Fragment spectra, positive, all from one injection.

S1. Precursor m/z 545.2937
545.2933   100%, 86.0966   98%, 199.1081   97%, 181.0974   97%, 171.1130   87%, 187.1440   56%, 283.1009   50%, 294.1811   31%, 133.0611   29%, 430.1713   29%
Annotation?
Tentative composition C23H41N6O9+. The call may need more than this one scan. Confidence 0.51. Elutes at 1.5 min.
Peaks:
- 545.2933 C23H41N6O9+ (precursor)
- 430.1713 C17H26N4O9+•
- 294.1811 C15H24N3O3+
- 199.1081 C9H15N2O3+
- 187.1440 C9H19N2O2+
- 181.0974 C9H13N2O2+
- 171.1130 C8H15N2O2+
- 133.0611 C4H9N2O3+
- 86.0966 C5H12N+

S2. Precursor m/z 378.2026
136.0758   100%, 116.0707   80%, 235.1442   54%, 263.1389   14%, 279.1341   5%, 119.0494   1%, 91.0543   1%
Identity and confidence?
Tentatively Tyr-Val-Pro, CC(C)C(NC(=O)C(N)Cc1ccc(O)cc1)C(=O)N1CCCC1C(=O)O or a related isomer (C19H27N3O5, [M+H]+). Likely class: Carboxylic acids and derivatives. Confidence 0.52. Elutes at 1.5 min.
Candidates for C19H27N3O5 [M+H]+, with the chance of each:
- Val-Tyr-Pro, CC(C)C(N)C(=O)NC(Cc1ccc(O)cc1)C(=O)N1CCCC1C(=O)O, p=0.27
- Tyr-Val-Pro, CC(C)C(NC(=O)C(N)Cc1ccc(O)cc1)C(=O)N1CCCC1C(=O)O, p=0.20
- not listed, p=0.53
Peaks:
- 279.1341 C14H19N2O4+ (loss of C5H9NO)
- 263.1389 C14H19N2O3+
- 235.1442 C13H19N2O2+
- 136.0758 C8H10NO+
- 116.0707 C5H10NO2+

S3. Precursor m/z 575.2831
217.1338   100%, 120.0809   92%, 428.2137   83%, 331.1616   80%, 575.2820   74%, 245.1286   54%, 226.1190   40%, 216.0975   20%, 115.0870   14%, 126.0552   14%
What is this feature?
Likely NC(=O)CCC(NC(=O)C1CCCN1C(=O)C1CCCN1C(=O)C(N)Cc1ccccc1)C(=O)NC(CO)C(=O)O or a close isomer (C27H38N6O8, [M+H]+). Likely class: Polypeptides. Confidence 0.78. Elutes at 1.6 min.
Candidates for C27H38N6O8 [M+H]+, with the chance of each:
- NC(=O)CCC(NC(=O)C1CCCN1C(=O)C1CCCN1C(=O)C(N)Cc1ccccc1)C(=O)NC(CO)C(=O)O, p=0.78
- not listed, p=0.22
Peaks:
- 575.2820 C27H39N6O8+ (precursor)
- 428.2137 C18H30N5O7+
- 331.1616 C13H23N4O6+
- 245.1286 C14H17N2O2+
- 226.1190 C10H16N3O3+
- 217.1338 C13H17N2O+
- 216.0975 C8H14N3O4+
- 126.0552 C6H8NO2+
- 120.0809 C8H10N+
- 115.0870 C5H11N2O+

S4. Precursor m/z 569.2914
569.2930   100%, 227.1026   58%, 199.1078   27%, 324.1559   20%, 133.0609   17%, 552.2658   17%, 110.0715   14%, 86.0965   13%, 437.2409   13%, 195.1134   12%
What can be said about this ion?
C25H41N6O9+; most likely C25H40N6O9 as [M+H]+. No structure assigned. Likely class: Polypeptides. Confidence 0.86. Elutes at 1.6 min.
Candidates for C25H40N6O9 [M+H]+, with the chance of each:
- CCC(C)C(NC(=O)C(CCC(=O)O)NC(=O)C1CCCN1C(=O)C1CCCN1)C(=O)NC(CC(N)=O)C(=O)O, p=0.20
- CC(C)CC(NC(=O)C(CCC(=O)O)NC(=O)C1CCCN1C(=O)C1CCCN1)C(=O)NC(CC(N)=O)C(=O)O (in silico), p=0.04
- not listed, p=0.76
Peaks:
- 569.2930 C25H41N6O9+ (precursor)
- 552.2658 C25H38N5O9+ (loss of NH3)
- 324.1559 C15H22N3O5+
- 227.1026 C10H15N2O4+
- 199.1078 C9H15N2O3+
- 195.1134 C10H15N2O2+
- 133.0609 C4H9N2O3+
- 110.0715 C5H8N3+
- 86.0965 C5H12N+

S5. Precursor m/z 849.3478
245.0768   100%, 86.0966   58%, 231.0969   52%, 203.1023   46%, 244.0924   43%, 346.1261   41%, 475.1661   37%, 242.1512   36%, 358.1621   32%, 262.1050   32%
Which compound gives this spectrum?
C33H53N8O18+; most likely C33H52N8O18 as [M+H]+. No structure assigned. Confidence 0.86. Elutes at 1.6 min.
Peaks:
- 262.1050 C10H12N7O2+
- 245.0768 C9H13N2O6+
- 244.0924 C9H14N3O5+
- 231.0969 C9H15N2O5+
- 203.1023 C8H15N2O4+
- 86.0966 C5H12N+

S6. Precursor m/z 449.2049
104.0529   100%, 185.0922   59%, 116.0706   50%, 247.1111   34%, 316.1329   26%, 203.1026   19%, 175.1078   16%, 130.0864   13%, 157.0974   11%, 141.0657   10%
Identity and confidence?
Tentatively CSCCC(NC(=O)C(NC(=O)C(N)C(C)O)C(C)O)C(=O)N1CCCC1C(=O)O or a related isomer (C18H32N4O7S, [M+H]+). Likely class: Carboxylic acids and derivatives. Confidence 0.55. Elutes at 1.6 min.
Candidates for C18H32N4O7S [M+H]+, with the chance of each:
- CSCCC(NC(=O)C(NC(=O)C(N)C(C)O)C(C)O)C(=O)N1CCCC1C(=O)O, p=0.55
- not listed, p=0.45
Peaks:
- 316.1329 C13H22N3O4S+
- 247.1111 C10H19N2O3S+
- 203.1026 C8H15N2O4+
- 185.0922 C8H13N2O3+
- 175.1078 C7H15N2O3+
- 157.0974 C7H13N2O2+
- 141.0657 C6H9N2O2+
- 130.0864 C6H12NO2+
- 116.0706 C5H10NO2+
- 104.0529 C4H10NS+

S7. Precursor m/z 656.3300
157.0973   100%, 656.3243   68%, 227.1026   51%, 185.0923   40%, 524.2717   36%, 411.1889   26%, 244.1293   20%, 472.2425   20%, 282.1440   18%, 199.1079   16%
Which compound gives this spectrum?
Low-mass fragments fit 157.0973 C7H13N2O2+. Elutes at 1.6 min.

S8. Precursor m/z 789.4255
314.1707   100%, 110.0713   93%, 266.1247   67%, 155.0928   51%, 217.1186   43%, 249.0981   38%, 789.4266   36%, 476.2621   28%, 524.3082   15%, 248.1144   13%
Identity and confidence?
Tentative composition C36H57N10O10+. Confidence 0.68. Elutes at 1.6 min.
Candidates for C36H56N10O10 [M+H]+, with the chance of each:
- CC(C)CC(NC(=O)C1CCCN1C(=O)C(CCC(N)=O)NC(=O)C(N)Cc1cnc[nH]1)C(=O)N1CCCC1C(=O)N1CCCC1C(=O)NC(C(=O)O)C(C)O (in silico), p=0.08
- CCC(C)C(NC(=O)C1CCCN1C(=O)C(CCC(N)=O)NC(=O)C(N)Cc1cnc[nH]1)C(=O)N1CCCC1C(=O)N1CCCC1C(=O)NC(C(=O)O)C(C)O (in silico), p=0.03
- not listed, p=0.89
Peaks:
- 789.4266 C36H57N10O10+ (precursor)
- 314.1707 C14H24N3O5+
- 248.1144 C11H14N5O2+
- 217.1186 C9H17N2O4+
- 155.0928 C6H11N4O+
- 110.0713 C5H8N3+

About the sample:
The study covers: Pseudomonas, Bacillus
Mass spectrometer: Q Exactive
Study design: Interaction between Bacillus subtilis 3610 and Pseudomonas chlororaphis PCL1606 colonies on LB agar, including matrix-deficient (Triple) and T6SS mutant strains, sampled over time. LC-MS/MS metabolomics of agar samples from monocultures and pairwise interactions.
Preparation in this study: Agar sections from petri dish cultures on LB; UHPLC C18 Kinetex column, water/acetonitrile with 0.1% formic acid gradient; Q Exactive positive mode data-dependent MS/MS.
Sample: time: 96 h; medium: LB agar
Project: Pseud Bac timecourse 2
Accession: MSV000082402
